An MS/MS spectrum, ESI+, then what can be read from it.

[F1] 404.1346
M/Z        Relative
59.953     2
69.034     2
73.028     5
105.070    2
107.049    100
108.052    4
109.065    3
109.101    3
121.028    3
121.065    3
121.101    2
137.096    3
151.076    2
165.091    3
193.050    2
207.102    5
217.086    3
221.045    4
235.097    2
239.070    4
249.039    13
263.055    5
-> Formula candidates: C20H22NO8+ (92% of fragment height). If C20H22NO8+: peaks explained: 263.055 C13H11O6+, 249.039 C12H9O6+, 221.045 C11H9O5+, 207.102 C12H15O3+, 107.049 C7H7O+, 73.028 C3H5O2+. RT 3.4 min.

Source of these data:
Organism: Aspergillus sp.
Acquired on: LTQ Orbitrap XL
Genome: JAGMTT000000000
Strain: MEXU 27854
Study: Acapulco Bay Aspergillus sp ACA9 for publication
Accession: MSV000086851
